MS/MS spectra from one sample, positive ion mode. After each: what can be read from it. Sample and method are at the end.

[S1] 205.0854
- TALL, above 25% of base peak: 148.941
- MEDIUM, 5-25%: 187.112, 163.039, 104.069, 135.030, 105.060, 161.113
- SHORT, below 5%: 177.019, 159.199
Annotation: Best ion formula, uncertain: C12H13O3+. This scan alone may not settle the call. Some main peaks are unassigned, so the spectrum may be mixed. Observed at 10.8 min.

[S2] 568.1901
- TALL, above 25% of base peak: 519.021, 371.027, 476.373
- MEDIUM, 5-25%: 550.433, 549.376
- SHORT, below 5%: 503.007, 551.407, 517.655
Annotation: Likely siloxane background ion. This scan alone may not settle the call. Observed at 11.1 min.

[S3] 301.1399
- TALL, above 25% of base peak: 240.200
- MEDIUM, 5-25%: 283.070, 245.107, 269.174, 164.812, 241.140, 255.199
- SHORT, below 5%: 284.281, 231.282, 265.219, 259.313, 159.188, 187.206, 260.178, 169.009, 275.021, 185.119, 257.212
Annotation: The ion is C16H22NaO4+. Another ion of the same compound would help confirm this. Observed at 11.1 min.

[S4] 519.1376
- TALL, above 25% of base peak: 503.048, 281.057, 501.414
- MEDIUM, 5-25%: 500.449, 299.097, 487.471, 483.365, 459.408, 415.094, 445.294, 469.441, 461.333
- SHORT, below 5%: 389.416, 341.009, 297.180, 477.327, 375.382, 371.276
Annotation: Likely siloxane background ion. This scan alone may not settle the call. Observed at 11.2 min.

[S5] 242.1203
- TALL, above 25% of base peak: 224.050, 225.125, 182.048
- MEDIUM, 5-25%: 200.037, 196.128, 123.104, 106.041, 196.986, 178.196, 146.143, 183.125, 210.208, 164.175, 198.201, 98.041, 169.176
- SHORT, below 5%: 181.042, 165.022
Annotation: Best ion formula, uncertain: C12H20NO2S+. This scan alone may not settle the call. Some main peaks are unassigned, so the spectrum may be mixed. Observed at 11.3 min.

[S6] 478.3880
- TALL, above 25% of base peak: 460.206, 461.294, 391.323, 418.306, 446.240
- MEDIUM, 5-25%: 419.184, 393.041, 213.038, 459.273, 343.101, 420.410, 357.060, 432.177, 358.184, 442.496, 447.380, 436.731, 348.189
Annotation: Best ion formula, uncertain: C29H52NO4+. Some main peaks are unassigned, so the spectrum may be mixed. Observed at 11.3 min.

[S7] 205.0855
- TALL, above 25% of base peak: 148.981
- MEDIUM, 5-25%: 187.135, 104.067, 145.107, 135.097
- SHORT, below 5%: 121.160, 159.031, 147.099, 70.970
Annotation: Best ion formula, uncertain: C12H13O3+. This scan alone may not settle the call. Some main peaks are unassigned, so the spectrum may be mixed. Observed at 11.4 min.

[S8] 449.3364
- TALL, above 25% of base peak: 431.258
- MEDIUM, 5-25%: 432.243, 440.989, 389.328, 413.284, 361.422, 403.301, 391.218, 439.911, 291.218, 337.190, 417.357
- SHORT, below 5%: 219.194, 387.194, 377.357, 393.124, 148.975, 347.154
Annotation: Best ion formula, uncertain: C26H45N2O4+. This scan alone may not settle the call. Some main peaks are unassigned, so the spectrum may be mixed. Observed at 11.4 min.

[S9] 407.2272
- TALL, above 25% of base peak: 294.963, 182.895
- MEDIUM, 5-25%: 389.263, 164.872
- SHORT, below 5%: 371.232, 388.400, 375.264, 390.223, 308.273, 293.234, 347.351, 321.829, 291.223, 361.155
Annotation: The ion is C20H39O4S2+. This scan alone may not settle the call. Some main peaks are unassigned, so the spectrum may be mixed. Observed at 11.4 min.

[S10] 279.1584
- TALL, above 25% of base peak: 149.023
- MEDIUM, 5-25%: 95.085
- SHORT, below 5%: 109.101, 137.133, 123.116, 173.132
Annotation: Tentatively Dibutyl phthalate, CCCCOC(=O)c1ccccc1C(=O)OCCCC or a related isomer (C16H22O4, [M+H]+). Observed at 11.5 min.
Fragment ions: 95.085 C7H11+; 109.101 C8H13+; 149.023 C8H5O3+
Candidates for C16H22O4 [M+H]+, with the chance of each: Dibutyl phthalate, CCCCOC(=O)c1ccccc1C(=O)OCCCC, p=0.51; Diisobutyl phthalate, CC(C)COC(=O)c1ccccc1C(=O)OCC(C)C, p=0.07; MEHP, CCCCC(CC)COC(=O)c1ccccc1C(=O)O, p=0.05; none of these, p=0.37

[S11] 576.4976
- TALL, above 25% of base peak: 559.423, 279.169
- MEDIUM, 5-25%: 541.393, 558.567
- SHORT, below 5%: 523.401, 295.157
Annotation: The ion is C36H66NO4+. This scan alone may not settle the call. Some main peaks are unassigned, so the spectrum may be mixed. Observed at 11.6 min.

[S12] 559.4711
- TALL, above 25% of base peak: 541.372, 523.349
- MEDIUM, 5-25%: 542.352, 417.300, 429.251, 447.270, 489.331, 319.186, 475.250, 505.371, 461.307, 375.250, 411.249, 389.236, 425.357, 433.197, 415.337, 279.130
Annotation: Best ion formula, uncertain: C36H63O4+. This scan alone may not settle the call. Some main peaks are unassigned, so the spectrum may be mixed. Observed at 11.7 min.

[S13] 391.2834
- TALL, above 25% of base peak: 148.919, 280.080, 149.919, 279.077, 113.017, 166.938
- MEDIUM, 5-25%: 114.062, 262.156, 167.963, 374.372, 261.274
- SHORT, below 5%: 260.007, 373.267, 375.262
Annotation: Best ion formula, uncertain: C24H39O4+. This scan alone may not settle the call. Some main peaks are unassigned, so the spectrum may be mixed. Observed at 11.7 min.

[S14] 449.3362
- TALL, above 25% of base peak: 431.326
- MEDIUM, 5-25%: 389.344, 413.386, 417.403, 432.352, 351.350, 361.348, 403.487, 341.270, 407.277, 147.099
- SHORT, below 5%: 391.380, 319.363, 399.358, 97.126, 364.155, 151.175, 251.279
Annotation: Best ion formula, uncertain: C26H45N2O4+. Observed at 11.8 min.
Fragment ions: 361.348 C25H45O+; 431.326 C26H43N2O3+

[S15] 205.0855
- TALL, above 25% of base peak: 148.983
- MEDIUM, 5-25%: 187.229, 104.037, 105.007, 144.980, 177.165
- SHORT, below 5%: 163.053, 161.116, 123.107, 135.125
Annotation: Best ion formula, uncertain: C12H13O3+. This scan alone may not settle the call. Some main peaks are unassigned, so the spectrum may be mixed. Observed at 11.8 min.

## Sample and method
Source: Homo sapiens
Mass spectrometer: LTQ Velos ETD
Study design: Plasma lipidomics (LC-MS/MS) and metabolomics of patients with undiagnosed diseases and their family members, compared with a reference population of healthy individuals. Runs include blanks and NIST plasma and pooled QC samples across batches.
Method: LC-MS/MS lipidomics, positive mode
Clinical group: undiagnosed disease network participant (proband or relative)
Material: blood plasma
Project: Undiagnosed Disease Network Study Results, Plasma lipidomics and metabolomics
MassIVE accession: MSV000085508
